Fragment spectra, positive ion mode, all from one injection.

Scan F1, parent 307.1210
70.0654	11 <C4H8N+>
72.0810	6 <C4H10N+>
84.0809	18 <C5H10N+>
86.0965	13 <C5H12N+>
97.0283	5 <C5H5O2+>
111.0439	7 <C6H7O2+>
116.0704	6 <C5H10NO2+>
122.0712	45 <C6H8N3+>
130.0862	7 <C6H12NO2+>
136.0619	4
144.0477	38 <C6H10NOS+>
152.0567	5
156.0766	4 <C6H10N3O2+>
164.0818	100 <C8H10N3O+>
165.0851	8
173.1284	6
244.1176	7
262.1289	6
272.1127	10
290.1217	7
C14H19N4O2S+; most likely C14H19N4O2S as [M]+. No structure assigned. Retention 0.4 min.
Chance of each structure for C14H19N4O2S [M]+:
- 0.16 CC(=O)Nc1nc(C)ncc1C[n+]1csc(CCO)c1C (in silico)
- 0.08 CC(=O)OCCc1sc[n+](Cc2cnc(C)nc2N)c1C
- 0.05 CC(=O)Nc1ccc(C[n+]2csc(CCO)c2C)c(N)n1
- 0.71 none of these

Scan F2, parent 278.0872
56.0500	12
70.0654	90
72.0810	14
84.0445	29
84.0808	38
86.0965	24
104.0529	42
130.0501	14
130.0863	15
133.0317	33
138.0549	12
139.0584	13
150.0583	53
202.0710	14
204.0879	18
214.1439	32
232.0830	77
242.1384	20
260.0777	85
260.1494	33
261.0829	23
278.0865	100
Tentative formulas, best first: C11H20NO3S2+ 0.72. The first would be C11H19NO3S2 as [M+H]+. If C11H20NO3S2+: main product ions: 260.0777 C11H18NO2S2+, 232.0830 C10H18NOS2+, 214.1439 C11H20NO3+, 204.0879 C9H18NS2+, 202.0710 C9H16NS2+, 150.0583 C5H12NO2S+, 139.0584 C8H11S+, 138.0549 C7H8NO2+, 133.0317 C5H9O2S+, 130.0863 C6H12NO2+, 130.0501 C5H8NO3+, 104.0529 C4H10NS+, 86.0965 C5H12N+, 84.0808 C5H10N+, 84.0445 C4H6NO+, 72.0810 C4H10N+, 70.0654 C4H8N+, 56.0500 C3H6N+. Neutral losses: H2O to 260.0777, CH2O2 to 232.0830, C2H2O3 to 204.0879. Retention 0.5 min.

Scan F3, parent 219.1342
60.0448	46 <C2H6NO+>
72.0447	6 <C3H6NO+>
72.0811	6 <C4H10N+>
74.0603	8 <C3H8NO+>
84.0808	5 <C5H10N+>
85.0649	5 <C5H9O+>
86.0965	43 <C5H12N+>
90.0550	58 <C3H8NO2+>
98.0236	5 <C4H4NO2+>
111.0440	5 <C6H7O2+>
116.0342	10 <C4H6NO3+>
124.0756	8 <C7H10NO+>
132.1018	43 <C6H14NO2+>
142.0861	5 <C7H12NO2+>
146.0811	34 <C6H12NO3+>
173.1284	37 <C8H17N2O2+>
176.1182	6
184.0968	13 <C9H14NO3+>
201.1230	5 <C9H17N2O3+>
202.1079	19 <C9H16NO4+>
202.1436	100
219.1336	9 <C9H19N2O4+ precursor>
Ion formula C9H19N2O4+; adduct and structure open. Retention 0.5 min.

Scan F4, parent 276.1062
70.0654	15 <C4H8N+>
72.0811	5 <C4H10N+>
84.0445	6 <C4H6NO+>
84.0809	25 <C5H10N+>
86.0965	15 <C5H12N+>
96.0443	6 <C5H6NO+>
98.0600	9 <C5H8NO+>
116.0706	5 <C5H10NO2+>
126.0549	18 <C6H8NO2+>
126.0913	11 <C7H12NO+>
130.0862	10 <C6H12NO2+>
138.0549	100 <C7H8NO2+>
139.0581	8
144.0655	22 <C6H10NO3+>
148.1120	5
152.0704	7 <C8H10NO2+>
158.1177	5 <C8H16NO2+>
163.0392	5 <C9H7O3+>
168.0655	19 <C8H10NO3+>
173.1285	19
186.0761	13 <C8H12NO4+>
230.1384	6
Ion formula C11H18NO7+; adduct and structure open. Retention 0.5 min.
Chance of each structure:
- 0.28 N-Acetylmuramic Acid, CC(=O)NC1C(O)OC(CO)C(O)C1OC(C)C(=O)O as [M+H-H2O]+
- 0.25 CC(O)=NC1C2OCC(O2)C(O)C1OC(C)C(=O)O as [M+H]+
- 0.23 C=CC(=O)N(C(C)=O)C1C(O)OC(CO)C(O)C1O as [M+H]+
- 0.24 none of these

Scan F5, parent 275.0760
70.0654	42 <C4H8N+>
84.0808	26 <C5H10N+>
86.0965	17
98.0600	11 <C5H8NO+>
112.0756	51 <C6H10NO+>
116.0705	10 <C5H10NO2+>
126.0549	17 <C6H8NO2+>
130.0863	12
138.0549	100 <C7H8NO2+>
139.0389	13 <C7H7O3+>
144.0654	21 <C6H10NO3+>
157.0496	17 <C7H9O4+>
163.0389	32
168.0654	17 <C8H10NO3+>
173.1284	21
181.0492	21
186.0764	12 <C8H12NO4+>
193.0495	16
211.0596	26 <C9H8N4NaO+>
229.0702	28 <C9H10N4NaO2+>
230.1383	15
257.0649	10 <C10H10N4NaO3+>
C10H12N4NaO4+; most likely C10H12N4O4 as [M+Na]+. No structure assigned. A better scan would help confirm this. Retention 0.5 min.
Chance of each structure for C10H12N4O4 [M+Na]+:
- 0.23 Deoxyinosine, O=c1[nH]cnc2c1ncn2C1CC(O)C(CO)O1
- 0.77 none of these

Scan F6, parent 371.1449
70.0654	45 <C4H8N+>
72.0810	11 <C4H10N+>
84.0445	19 <C4H6NO+>
84.0809	39 <C5H10N+>
86.0965	13 <C5H12N+>
97.0283	22 <C5H5O2+>
114.0662	30
116.0706	77 <C5H10NO2+>
120.0807	19 <C8H10N+>
127.0864	10 <C6H11N2O+>
128.0706	24 <C6H10NO2+>
136.0755	13 <C8H10NO+>
162.0553	12 <C9H8NO2+>
164.0707	32 <C9H10NO2+>
166.0857	16 <C9H12NO2+>
182.0809	13 <C9H12NO3+>
192.0654	48 <C10H10NO3+>
220.0597	9 <C11H10NO4+>
227.1026	100 <C10H15N2O4+>
228.1066	16
335.1226	16 <C16H19N2O6+>
353.1334	12 <C16H21N2O7+>
Tentative composition C16H23N2O8+. Retention 0.5 min.

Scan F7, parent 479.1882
70.0654	5 <C4H8N+>
84.0445	6 <C4H6NO+>
84.0808	5 <C5H10N+>
98.0600	4 <C5H8NO+>
116.0706	8 <C5H10NO2+>
120.0807	6 <C8H10N+>
126.0549	23 <C6H8NO2+>
138.0549	100 <C7H8NO2+>
139.0585	7
144.0654	18 <C6H10NO3+>
166.0859	5 <C9H12NO2+>
168.0654	32 <C8H10NO3+>
186.0759	30 <C8H12NO4+>
204.0865	49 <C8H14NO5+>
205.0901	4
Likely (NAG)(NAM)-None, CC(=O)NC1C(OC2C(CO)OC(O)C(NC(C)=O)C2OC(C)C(=O)O)OC(CO)C(O)C1O or a close isomer (C19H32N2O13, [M+H-H2O]+). Retention 0.5 min.
Chance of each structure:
- 0.48 (NAG)(NAM)-None, CC(=O)NC1C(OC2C(CO)OC(O)C(NC(C)=O)C2OC(C)C(=O)O)OC(CO)C(O)C1O as [M+H-H2O]+
- 0.07 (NAG)(anNAM)-None, CC(=O)NC1C(OC2C3COC(O3)C(NC(C)=O)C2OC(C)C(=O)O)OC(CO)C(O)C1O as [M+H]+
- 0.07 beta-MurNAc-(1->4)-GlcpNAc, CC(=O)NC1C(O)OC(CO)C(OC2OC(CO)C(O)C(OC(C)C(=O)O)C2NC(C)=O)C1O as [M+H-H2O]+
- 0.03 CC(=O)NC1C(OC(=O)C(C)OC2C(O)C(CO)OC(O)C2NC(C)=O)OC(CO)C(O)C1O as [M+H-H2O]+
- 0.35 none of these

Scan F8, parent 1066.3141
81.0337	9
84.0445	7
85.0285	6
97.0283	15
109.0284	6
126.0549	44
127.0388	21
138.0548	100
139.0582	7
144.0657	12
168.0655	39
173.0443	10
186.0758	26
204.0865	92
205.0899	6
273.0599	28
Low-mass fragments fit 144.0657 C6H10NO3+, 85.0285 C4H5O2+, 84.0445 C4H6NO+, 81.0337 C5H5O+. Retention 0.5 min.

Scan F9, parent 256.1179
70.0654	60 <C4H8N+>
81.0336	16 <C5H5O+>
84.0809	47 <C5H10N+>
86.0965	20 <C5H12N+>
110.0711	16
116.0706	16 <C5H10NO2+>
120.0806	17 <C8H10N+>
126.0547	26 <C6H8NO2+>
149.0708	23
164.0705	21 <C9H10NO2+>
192.0652	34 <C10H10NO3+>
192.1015	33 <C11H14NO2+>
196.0968	23 <C10H14NO3+>
203.0816	27
210.1114	35 <C11H16NO3+>
221.0926	27
222.0401	24
238.0709	28
239.1026	59
239.1384	17
240.0506	53
256.1186	100 <C12H18NO5+ precursor>
Tentative composition C12H18NO5+. A better scan would help confirm this. Retention 0.5 min.

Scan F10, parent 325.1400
60.0561	23
70.0655	45 <C4H8N+>
72.0811	28 <C4H10N+>
81.0336	12 <C5H5O+>
84.0447	11 <C4H6NO+>
84.0809	86 <C5H10N+>
86.0966	23 <C5H12N+>
110.0713	36
111.0439	17 <C6H7O2+>
114.0660	13
116.0708	18 <C5H10NO2+>
127.0867	12 <C6H11N2O+>
128.0705	11 <C6H10NO2+>
130.0862	30 <C6H12NO2+>
136.0756	26 <C8H10NO+>
165.0546	19 <C9H9O3+>
182.0810	29 <C9H12NO3+>
236.1273	16 <C13H18NO3+>
280.1652	12
307.1299	19 <C15H19N2O5+>
308.1169	11
325.1395	100 <C15H21N2O6+ precursor>
Tentative composition C15H21N2O6+. Retention 0.5 min.

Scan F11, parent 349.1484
70.0655	18 <C4H8N+>
72.0811	17 <C4H10N+>
80.0496	11 <C5H6N+>
84.0809	23 <C5H10N+>
86.0965	45 <C5H12N+>
109.0760	33 <C6H9N2+>
116.0706	16 <C5H10NO2+>
121.0758	10 <C7H9N2+>
122.0600	13 <C7H8NO+>
148.0603	14 <C5H10NO4+>
150.0914	17 <C9H12NO+>
173.1284	55 <C8H17N2O2+>
182.0925	16 <C8H12N3O2+>
186.1128	18 <C9H16NO3+>
187.1438	9
201.1231	20 <C9H17N2O3+>
259.1550	13 <C14H19N4O+>
295.1643	28
303.1441	100 <C15H19N4O3+>
304.1470	16
331.1401	48 <C16H19N4O4+>
332.1414	9
Tentative composition C16H21N4O5+. Retention 0.5 min.

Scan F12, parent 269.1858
70.0654	26 <C4H8N+>
72.0810	9 <C4H10N+>
84.0809	22 <C5H10N+>
86.0965	11 <C5H12N+>
87.0440	8 <C4H7O2+>
110.0713	32
114.0663	10
116.0705	16 <C5H10NO2+>
123.0440	11 <C7H7O2+>
127.0866	11 <C6H11N2O+>
152.0698	9 <C8H10NO2+>
153.0406	40
154.0973	10
156.0765	12
179.1542	22 <C11H19N2+>
181.0971	9 <C9H13N2O2+>
182.0810	9 <C9H12NO3+>
199.1075	19 <C9H15N2O3+>
207.1125	10 <C11H15N2O2+>
224.1756	17
252.0843	8
269.1843	100 <C14H25N2O3+ precursor>
Tentative composition C14H25N2O3+. This ion alone may not settle the call. Retention 0.5 min.

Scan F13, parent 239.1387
58.0656	49 <C3H8N+>
102.0912	100 <C5H12NO+>
103.0945	6
150.0549	11 <C8H8NO2+>
194.0810	5 <C10H12NO3+>
239.1384	13 <C12H19N2O3+ precursor>
C12H19N2O3+; most likely C12H18N2O3 as [M+H]+. No structure assigned. A better scan would help confirm this. Retention 0.5 min.
Chance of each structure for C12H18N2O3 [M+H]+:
- 0.15 1-(1,3-benzodioxol-5-ylamino)-3-(dimethylamino)propan-2-ol, CN(C)CC(O)CNc1ccc2c(c1)OCO2
- 0.85 none of these

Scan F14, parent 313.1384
70.0654	83 <C4H8N+>
72.0811	15 <C4H10N+>
84.0808	36 <C5H10N+>
86.0602	11 <C4H8NO+>
86.0964	13 <C5H12N+>
87.0441	22 <C4H7O2+>
98.0600	10 <C5H8NO+>
110.0711	12
114.0548	12 <C5H8NO2+>
114.0662	11
116.0706	68 <C5H10NO2+>
130.0859	9 <C6H12NO2+>
136.0755	10 <C8H10NO+>
141.0652	9 <C6H9N2O2+>
171.1127	11 <C8H15N2O2+>
197.1284	9 <C10H17N2O2+>
199.1069	19 <C9H15N2O3+>
213.1230	22 <C10H17N2O3+>
227.1027	80 <C10H15N2O4+>
228.1055	9
296.1187	18
313.1387	100 <C12H22N2NaO6+ precursor>
Tentative composition C12H22N2NaO6+. This ion alone may not settle the call. Retention 0.5 min.

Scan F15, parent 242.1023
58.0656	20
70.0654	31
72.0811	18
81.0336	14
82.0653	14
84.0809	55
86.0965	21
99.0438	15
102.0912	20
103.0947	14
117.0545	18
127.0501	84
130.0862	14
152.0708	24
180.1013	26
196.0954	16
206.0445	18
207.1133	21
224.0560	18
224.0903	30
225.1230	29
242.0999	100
Low-mass fragments fit 152.0708 C8H10NO2+, 117.0545 C5H9O3+, 86.0965 C5H12N+, 84.0809 C5H10N+, 82.0653 C5H8N+, 72.0811 C4H10N+, 70.0654 C4H8N+, 58.0656 C3H8N+. Retention 0.5 min.

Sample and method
Species: Mus musculus
Instrument: Q Exactive
Preparation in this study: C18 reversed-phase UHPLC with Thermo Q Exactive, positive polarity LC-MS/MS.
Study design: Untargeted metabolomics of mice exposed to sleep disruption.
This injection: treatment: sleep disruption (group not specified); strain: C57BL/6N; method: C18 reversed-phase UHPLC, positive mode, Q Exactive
Project: ONR MouseStudy
